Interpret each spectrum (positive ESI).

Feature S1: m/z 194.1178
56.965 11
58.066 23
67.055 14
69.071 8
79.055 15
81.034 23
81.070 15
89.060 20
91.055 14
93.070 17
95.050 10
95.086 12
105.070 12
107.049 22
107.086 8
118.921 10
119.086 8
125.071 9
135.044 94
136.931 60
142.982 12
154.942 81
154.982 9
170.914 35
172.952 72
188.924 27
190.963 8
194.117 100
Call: Likely formula C11H15NO2 ([M+H]+, ion C11H16NO2+). RT 0.8 min.

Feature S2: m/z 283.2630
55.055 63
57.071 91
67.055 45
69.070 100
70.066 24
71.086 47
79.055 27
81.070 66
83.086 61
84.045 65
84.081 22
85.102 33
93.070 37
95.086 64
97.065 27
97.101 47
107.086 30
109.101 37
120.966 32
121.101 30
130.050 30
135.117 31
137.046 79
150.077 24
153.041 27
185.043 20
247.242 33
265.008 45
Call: Fragments with one fitting formula: 109.101 C8H13+, 97.101 C7H13+, 97.065 C6H9O+, 95.086 C7H11+, 85.102 C6H13+, 83.086 C6H11+, 81.070 C6H9+, 79.055 C6H7+, 71.086 C5H11+, 70.066 C4H8N+, 69.070 C5H9+, 67.055 C5H7+, 57.071 C4H9+, 55.055 C4H7+. Often a marker: 70.066 (proline immonium); isomers are possible. RT 0.8 min.

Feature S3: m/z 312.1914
55.055 14 C4H7+
57.071 15 C4H9+
67.055 21 C5H7+
69.071 22 C5H9+
70.066 39 C4H8N+
71.086 16 C5H11+
72.081 11 C4H10N+
81.070 20 C6H9+
83.061 12 C4H7N2+
83.086 8 C6H11+
84.045 10 C4H6NO+
84.081 11 C5H10N+
91.055 35 C7H7+
93.070 12 C7H9+
95.061 19 C5H7N2+
95.086 22 C7H11+
109.101 9 C8H13+
110.071 96 C5H8N3+
111.075 10
137.046 11
149.023 9 C8H5O3+
156.077 19 C6H10N3O2+
164.930 8
264.171 8 C14H22N3O2+ (CH4O2 lost)
265.173 9
266.186 25
310.176 27
312.191 100 C15H26N3O4+ precursor
Call: Likely formula C15H25N3O4 ([M+H]+, ion C15H26N3O4+). Estimated probability 0.80. RT 0.8 min.
Ranked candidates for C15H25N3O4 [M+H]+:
- O=C(CCCCCCCCO)NC(Cc1cnc[nH]1)C(=O)O (in silico) (0.07)
- CCCCCCCC(O)C(=O)NC(Cc1cnc[nH]1)C(=O)O (in silico) (0.06)
- other (0.87)

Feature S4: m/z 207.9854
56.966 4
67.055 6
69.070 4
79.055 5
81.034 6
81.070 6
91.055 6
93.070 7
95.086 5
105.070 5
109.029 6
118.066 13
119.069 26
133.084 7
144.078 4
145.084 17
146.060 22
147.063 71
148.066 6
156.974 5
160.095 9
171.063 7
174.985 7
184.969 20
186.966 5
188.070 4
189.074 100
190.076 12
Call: Not annotated. RT 0.8 min.

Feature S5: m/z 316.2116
55.055 9 C4H7+
56.965 5
57.071 15 C4H9+
67.055 11 C5H7+
69.070 10 C5H9+
70.066 28 C4H8N+
72.081 29 C4H10N+
79.055 6 C6H7+
81.070 15 C6H9+
84.045 10 C4H6NO+
84.081 35 C5H10N+
85.065 12 C5H9O+
86.097 13 C5H12N+
91.055 14 C7H7+
93.070 5 C7H9+
99.045 19 C5H7O2+
102.091 13 C5H12NO+
115.039 14 C5H7O3+
117.070 5 C9H9+
118.086 18 C5H12NO2+
136.931 21
154.941 18
159.065 35 C7H11O4+
169.986 10
176.092 20 C7H14NO4+
196.952 14
216.123 58 C10H18NO4+
316.211 100 C16H30NO5+ precursor
Call: [M+H]+ of C16H29NO5; a weak lead is COC(=O)CCC(=O)OCCN1C(C)(C)CC(O)CC1(C)C or something close to it. Estimated probability 0.50. RT 0.8 min.
Ranked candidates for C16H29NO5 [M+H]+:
- COC(=O)CCC(=O)OCCN1C(C)(C)CC(O)CC1(C)C (0.40)
- C=C(CC(=O)OC)OOCCN1C(C)(C)CC(O)CC1(C)C (0.25)
- other (0.35)

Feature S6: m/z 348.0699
55.019 2
56.050 3
56.966 2
60.045 3
67.055 3
70.066 10 C4H8N+
72.081 7 C4H10N+
74.061 3
79.055 3
81.034 7 C5H5O+
84.045 9 C4H6NO+
84.081 13 C5H10N+
85.029 5 C4H5O2+
86.097 8 C5H12N+
95.061 2
95.086 3
109.029 3
113.060 7 C6H9O2+
126.022 7
136.062 100
142.949 2
148.004 9
152.057 3
154.942 4
181.979 6
268.863 3
268.891 3
348.073 10 C10H15N5O7P+ precursor
Call: [M+H]+ of C10H14N5O7P, probably adenosine 5'-monophosphate, Nc1ncnc2c1ncn2C1OC(COP(=O)(O)O)C(O)C1O. Class: Purine nucleotides. Estimated probability 0.73. RT 0.8 min.
Ranked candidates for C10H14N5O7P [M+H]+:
- adenosine 5'-monophosphate, Nc1ncnc2c1ncn2C1OC(COP(=O)(O)O)C(O)C1O (0.73)
- 2'-Adenylic acid, Nc1ncnc2c1ncn2C1OC(CO)C(O)C1OP(=O)(O)O (0.03)
- other (0.24)

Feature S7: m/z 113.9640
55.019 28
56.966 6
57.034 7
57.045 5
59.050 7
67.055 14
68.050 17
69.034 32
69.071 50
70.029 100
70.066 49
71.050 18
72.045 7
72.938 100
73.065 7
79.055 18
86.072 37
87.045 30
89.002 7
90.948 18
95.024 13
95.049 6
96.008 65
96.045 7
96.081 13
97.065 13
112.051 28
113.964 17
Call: No annotation. RT 0.8 min.

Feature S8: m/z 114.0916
55.019 14 C3H3O+ (C3H9N lost)
57.034 4 C3H5O+ (C3H7N lost)
59.050 4 C3H7O+ (C3H5N lost)
67.055 8 C5H7+ (CH5NO lost)
68.050 11 C4H6N+ (C2H6O lost)
69.034 19 C4H5O+ (C2H7N lost)
69.070 27 C5H9+ (CH3NO lost)
70.029 61 C3H4NO+ (C3H8 lost)
70.066 100 C4H8N+ (C2H4O lost)
71.050 11 C4H7O+ (C2H5N lost)
72.045 4 C3H6NO+ (C3H6 lost)
72.938 68
73.065 5 C4H9O+ (C2H3N lost)
74.938 4
79.055 9 C6H7+ (H2O + NH3 lost)
85.029 4
86.061 4
86.072 26
87.044 19
90.948 10
95.024 7
95.050 4
96.008 35
96.045 3
96.081 6 C6H10N+ (H2O lost)
97.065 10 C6H9O+ (NH3 lost)
112.051 11
114.091 96 C6H12NO+ precursor
Call: Likely formula C6H11NO ([M+H]+, ion C6H12NO+). Estimated probability 0.86. RT 0.8 min.
Ranked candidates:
- Aminocaproic acid, NCCCCCC(=O)O as [M+H-H2O]+ (0.07)
- 2,4,5-trimethyl-2,5-dihydro-1,3-oxazole, CC1=NC(C)OC1C as [M+H]+ (0.04)
- 2-[[(1E)-buta-1,3-dienyl]amino]ethanol, C=CC=CNCCO as [M+H]+ (0.03)
- other (0.86)

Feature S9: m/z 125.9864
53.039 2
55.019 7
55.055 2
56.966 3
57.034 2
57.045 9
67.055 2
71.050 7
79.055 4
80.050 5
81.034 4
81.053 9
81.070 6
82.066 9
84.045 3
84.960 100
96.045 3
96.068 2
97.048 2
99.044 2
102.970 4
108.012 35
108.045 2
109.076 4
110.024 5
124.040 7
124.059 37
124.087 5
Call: Unassigned. RT 0.8 min.

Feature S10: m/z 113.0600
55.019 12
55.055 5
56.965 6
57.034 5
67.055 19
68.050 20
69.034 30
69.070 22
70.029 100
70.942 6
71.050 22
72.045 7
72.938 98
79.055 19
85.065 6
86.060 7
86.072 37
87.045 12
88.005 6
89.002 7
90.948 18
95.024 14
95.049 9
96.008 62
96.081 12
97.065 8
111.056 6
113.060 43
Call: Best ion formula, uncertain: C6H9O2+. May be an in-source fragment. RT 0.8 min.

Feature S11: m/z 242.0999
55.055 12 C4H7+
57.071 9 C4H9+
58.066 23 C3H8N+
67.055 16 C5H7+
69.034 7 C4H5O+
69.071 12 C5H9+
70.066 12 C4H8N+
74.024 7 C2H4NO2+
79.055 8 C6H7+
81.034 8 C5H5O+
81.070 17 C6H9+
83.050 8 C5H7O+
83.086 9 C6H11+
84.081 18 C5H10N+
85.029 18 C4H5O2+
93.070 9 C7H9+
95.086 17 C7H11+
97.065 7 C6H9O+
98.985 27
109.029 8 C6H5O2+
112.051 23
120.012 7
151.983 7
181.979 7
196.097 9
196.932 9
197.129 8
242.100 100 C9H17NNaO5+ precursor
Call: Best ion formula, uncertain: C9H17NNaO5+. Estimated probability 0.71. RT 0.8 min.
Ranked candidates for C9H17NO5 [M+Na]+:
- pantothenic acid, CC(C)(CO)C(O)C(=O)NCCC(=O)O (0.23)
- other (0.77)

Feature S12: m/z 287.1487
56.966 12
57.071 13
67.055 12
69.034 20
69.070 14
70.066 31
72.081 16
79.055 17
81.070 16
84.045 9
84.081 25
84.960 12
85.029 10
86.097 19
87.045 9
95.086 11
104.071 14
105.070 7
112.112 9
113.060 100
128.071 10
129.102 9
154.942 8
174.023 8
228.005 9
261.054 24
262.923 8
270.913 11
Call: Fragments with one fitting formula: 128.071 C6H10NO2+, 113.060 C6H9O2+, 112.112 C7H14N+, 105.070 C8H9+, 104.071 C4H10NO2+, 95.086 C7H11+, 87.045 C4H7O2+, 86.097 C5H12N+, 85.029 C4H5O2+, 84.081 C5H10N+, 84.045 C4H6NO+, 81.070 C6H9+, 79.055 C6H7+, 72.081 C4H10N+, 70.066 C4H8N+, 69.070 C5H9+, 69.034 C4H5O+, 67.055 C5H7+, 57.071 C4H9+. Often a marker: 86.097 (leucine or isoleucine immonium), 84.081 (lysine or pipecolate immonium), 70.066 (proline immonium); isomers are possible. RT 0.8 min.

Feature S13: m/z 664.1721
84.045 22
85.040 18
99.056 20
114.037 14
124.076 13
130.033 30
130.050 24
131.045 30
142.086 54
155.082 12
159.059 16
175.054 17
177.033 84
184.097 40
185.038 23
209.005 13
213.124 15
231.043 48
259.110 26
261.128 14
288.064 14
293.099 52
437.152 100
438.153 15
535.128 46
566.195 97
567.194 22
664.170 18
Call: Fragments with one fitting formula: 130.050 C5H8NO3+, 99.056 C4H7N2O+, 85.040 C3H5N2O+, 84.045 C4H6NO+. Often a marker: 84.045 (glutamate or glutamine fragment); isomers are possible. RT 0.9 min.

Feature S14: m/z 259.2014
55.055 7 C4H7+
56.050 5 C3H6N+
56.965 6
67.055 7 C5H7+
69.070 7 C5H9+
70.066 6 C4H8N+
72.081 7 C4H10N+
81.070 6 C6H9+
84.045 11 C4H6NO+
84.081 100 C5H10N+
84.960 6
85.029 5 C4H5O2+
86.097 34 C5H12N+
98.985 13
104.107 54 C5H14NO+
109.028 5 C6H5O2+
125.000 15
130.086 39 C6H12NO2+
132.102 10 C6H14NO2+
140.070 6 C7H10NO2+
184.074 6
196.170 22 C12H22NO+ (CH5NO2 lost)
214.143 19
234.952 17
236.941 7
242.174 6
257.268 10
259.201 39 C13H27N2O3+ precursor
Call: Likely formula C13H23NO3 ([M+NH4]+, ion C13H27N2O3+). Estimated probability 0.74. RT 0.9 min.

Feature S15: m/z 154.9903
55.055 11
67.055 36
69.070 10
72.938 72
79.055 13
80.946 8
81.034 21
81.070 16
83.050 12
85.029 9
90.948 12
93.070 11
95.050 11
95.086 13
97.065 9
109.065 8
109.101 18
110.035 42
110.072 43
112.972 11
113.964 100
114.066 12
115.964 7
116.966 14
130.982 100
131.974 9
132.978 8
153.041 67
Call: Reads as iron adduct ion (FeC4H7N2O+). A better scan would help confirm this. Estimated probability 0.92. RT 0.9 min.

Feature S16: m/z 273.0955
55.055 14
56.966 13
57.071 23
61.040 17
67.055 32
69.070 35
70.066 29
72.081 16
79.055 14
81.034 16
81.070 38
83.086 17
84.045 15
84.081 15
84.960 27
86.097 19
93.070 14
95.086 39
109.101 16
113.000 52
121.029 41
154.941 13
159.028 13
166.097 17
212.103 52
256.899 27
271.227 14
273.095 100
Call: Fragments with one fitting formula: 166.097 C8H12N3O+, 109.101 C8H13+, 95.086 C7H11+, 93.070 C7H9+, 86.097 C5H12N+, 84.081 C5H10N+, 84.045 C4H6NO+, 83.086 C6H11+, 81.070 C6H9+, 81.034 C5H5O+, 79.055 C6H7+, 72.081 C4H10N+, 70.066 C4H8N+, 69.070 C5H9+, 67.055 C5H7+, 57.071 C4H9+, 55.055 C4H7+. Often a marker: 86.097 (leucine or isoleucine immonium), 84.081 (lysine or pipecolate immonium), 84.045 (glutamate or glutamine fragment); isomers are possible. RT 0.9 min.

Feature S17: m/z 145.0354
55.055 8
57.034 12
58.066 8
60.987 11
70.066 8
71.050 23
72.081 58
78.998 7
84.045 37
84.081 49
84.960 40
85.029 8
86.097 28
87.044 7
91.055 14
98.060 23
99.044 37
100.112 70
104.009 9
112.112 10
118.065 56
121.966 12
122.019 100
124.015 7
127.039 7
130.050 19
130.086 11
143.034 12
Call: Fragments with one fitting formula: 99.044 C5H7O2+, 87.044 C4H7O2+. RT 0.9 min.

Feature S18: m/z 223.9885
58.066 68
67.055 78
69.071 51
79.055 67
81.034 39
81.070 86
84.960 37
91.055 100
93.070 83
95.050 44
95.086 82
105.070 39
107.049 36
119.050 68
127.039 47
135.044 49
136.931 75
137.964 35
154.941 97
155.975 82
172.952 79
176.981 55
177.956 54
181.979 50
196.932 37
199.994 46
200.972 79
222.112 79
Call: Likely inorganic or metal-containing ion. A better scan would help confirm this. Estimated probability 0.78. RT 0.9 min.

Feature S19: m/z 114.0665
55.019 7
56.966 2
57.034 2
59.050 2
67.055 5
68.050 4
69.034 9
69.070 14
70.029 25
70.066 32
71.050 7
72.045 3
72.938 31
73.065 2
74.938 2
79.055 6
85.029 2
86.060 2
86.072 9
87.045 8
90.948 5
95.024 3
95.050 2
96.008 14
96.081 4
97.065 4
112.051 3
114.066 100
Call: Best ion formula, uncertain: C4H8N3O+. A better scan would help confirm this. RT 0.9 min.

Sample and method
Species: Mus musculus
Acquired on: Q Exactive
Material: heart slices
Method: C8 column, positive mode, Q Exactive
Extract: methanol-water (1:1)
Latitude and longitude as deposited: 35.19 N, 97.44 W
Treatment: vehicle
Data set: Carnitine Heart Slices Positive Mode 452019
